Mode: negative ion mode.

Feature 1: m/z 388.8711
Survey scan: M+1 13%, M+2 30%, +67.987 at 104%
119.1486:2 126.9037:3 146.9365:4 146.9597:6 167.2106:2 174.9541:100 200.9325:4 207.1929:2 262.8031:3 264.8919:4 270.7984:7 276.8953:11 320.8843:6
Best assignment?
Reads as inorganic or metal-containing ion. Retention 21.4 min. Collision energy 25.

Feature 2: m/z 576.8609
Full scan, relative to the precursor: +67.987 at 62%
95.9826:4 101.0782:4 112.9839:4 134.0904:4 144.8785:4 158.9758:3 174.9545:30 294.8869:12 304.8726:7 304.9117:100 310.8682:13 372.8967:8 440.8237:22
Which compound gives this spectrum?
Reads as inorganic or metal-containing ion. Retention 21.5 min. Collision energy 25.

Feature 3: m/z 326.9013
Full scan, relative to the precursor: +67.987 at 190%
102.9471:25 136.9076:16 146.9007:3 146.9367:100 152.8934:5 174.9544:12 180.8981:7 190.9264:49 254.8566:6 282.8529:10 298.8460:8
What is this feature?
Reads as inorganic or metal-containing ion. Retention 21.6 min. Collision energy 25.

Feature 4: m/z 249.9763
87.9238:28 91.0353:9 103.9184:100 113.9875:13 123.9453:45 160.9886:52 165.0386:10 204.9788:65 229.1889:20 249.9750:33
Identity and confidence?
Reads as inorganic or metal-containing ion. Retention 21.6 min. Collision energy 25.

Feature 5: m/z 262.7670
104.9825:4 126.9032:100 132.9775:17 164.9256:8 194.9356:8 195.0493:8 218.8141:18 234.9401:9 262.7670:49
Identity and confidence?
Reads as inorganic or metal-containing ion. Retention 21.6 min. Collision energy 25.

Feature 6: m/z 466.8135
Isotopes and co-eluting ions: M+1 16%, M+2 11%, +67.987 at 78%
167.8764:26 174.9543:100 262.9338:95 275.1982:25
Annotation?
Reads as inorganic or metal-containing ion. Retention 21.6 min. Collision energy 25.

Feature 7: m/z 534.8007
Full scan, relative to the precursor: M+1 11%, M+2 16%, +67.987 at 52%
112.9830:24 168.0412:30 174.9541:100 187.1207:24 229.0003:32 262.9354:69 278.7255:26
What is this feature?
Reads as inorganic or metal-containing ion. Retention 21.6 min. Collision energy 25.

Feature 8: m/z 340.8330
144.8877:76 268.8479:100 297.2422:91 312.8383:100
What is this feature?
Reads as inorganic or metal-containing ion. The spectrum may be mixed. Retention 21.6 min. Collision energy 25.

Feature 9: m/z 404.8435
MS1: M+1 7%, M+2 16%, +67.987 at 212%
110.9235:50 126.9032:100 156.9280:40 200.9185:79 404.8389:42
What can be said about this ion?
Reads as inorganic or metal-containing ion. Retention 21.6 min. Collision energy 25.

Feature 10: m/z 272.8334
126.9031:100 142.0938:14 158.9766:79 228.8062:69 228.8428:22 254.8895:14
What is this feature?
Reads as inorganic or metal-containing ion. Retention 21.6 min. Collision energy 25.

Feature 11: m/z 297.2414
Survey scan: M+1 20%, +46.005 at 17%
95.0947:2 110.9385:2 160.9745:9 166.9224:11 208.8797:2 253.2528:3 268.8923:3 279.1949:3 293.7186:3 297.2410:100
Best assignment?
The ion is C18H33O3-. This scan alone may not settle the call. Retention 21.7 min. Collision energy 25.

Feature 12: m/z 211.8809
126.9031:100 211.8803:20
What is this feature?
Reads as inorganic or metal-containing ion. Retention 22.0 min. Collision energy 25.

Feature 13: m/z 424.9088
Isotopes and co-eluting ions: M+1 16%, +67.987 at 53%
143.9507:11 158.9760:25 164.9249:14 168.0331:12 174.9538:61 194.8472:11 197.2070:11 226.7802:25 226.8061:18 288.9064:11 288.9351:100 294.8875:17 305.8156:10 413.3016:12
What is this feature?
Reads as inorganic or metal-containing ion. Retention 22.0 min. Collision energy 25.

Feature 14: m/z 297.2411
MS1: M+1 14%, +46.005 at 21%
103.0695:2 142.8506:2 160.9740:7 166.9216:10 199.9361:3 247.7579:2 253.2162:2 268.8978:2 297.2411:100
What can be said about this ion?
Reads as inorganic or metal-containing ion. This scan alone may not settle the call. Retention 22.1 min. Collision energy 25.

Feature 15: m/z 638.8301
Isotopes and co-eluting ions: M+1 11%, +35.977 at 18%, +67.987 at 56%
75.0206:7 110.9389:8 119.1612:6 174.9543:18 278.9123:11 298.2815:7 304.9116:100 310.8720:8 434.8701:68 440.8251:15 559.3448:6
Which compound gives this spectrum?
Reads as inorganic or metal-containing ion. Retention 22.2 min. Collision energy 25.

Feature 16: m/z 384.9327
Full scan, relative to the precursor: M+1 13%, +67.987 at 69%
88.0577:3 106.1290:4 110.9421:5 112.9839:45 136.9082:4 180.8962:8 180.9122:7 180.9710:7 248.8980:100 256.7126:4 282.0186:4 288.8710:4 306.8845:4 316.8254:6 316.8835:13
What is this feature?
Reads as inorganic or metal-containing ion. Retention 22.2 min. Collision energy 25.

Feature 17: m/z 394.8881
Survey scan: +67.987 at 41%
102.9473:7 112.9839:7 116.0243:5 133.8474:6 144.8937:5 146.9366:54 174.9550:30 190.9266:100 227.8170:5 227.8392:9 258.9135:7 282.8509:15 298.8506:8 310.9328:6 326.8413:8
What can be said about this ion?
Reads as inorganic or metal-containing ion. Retention 22.2 min. Collision energy 25.

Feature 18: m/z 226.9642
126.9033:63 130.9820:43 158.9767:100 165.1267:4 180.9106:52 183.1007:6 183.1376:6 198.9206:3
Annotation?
Reads as inorganic or metal-containing ion. The spectrum may be mixed. Retention 22.3 min. Collision energy 25.

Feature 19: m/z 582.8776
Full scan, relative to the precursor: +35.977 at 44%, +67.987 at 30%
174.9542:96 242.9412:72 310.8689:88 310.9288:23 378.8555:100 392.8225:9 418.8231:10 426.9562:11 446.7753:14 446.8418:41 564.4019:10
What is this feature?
Reads as inorganic or metal-containing ion. Retention 22.4 min. Collision energy 25.

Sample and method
Organism or sample type: Mus musculus
Instrument: Thermo Q Exactive Plus Orbitrap
Material: liver
Time: 16 weeks
Method: negative mode, reversed phase C18
Treatment: high-fat diet
Genotype: LBP overexpression knock-in (LBP KI/KI)
Sample: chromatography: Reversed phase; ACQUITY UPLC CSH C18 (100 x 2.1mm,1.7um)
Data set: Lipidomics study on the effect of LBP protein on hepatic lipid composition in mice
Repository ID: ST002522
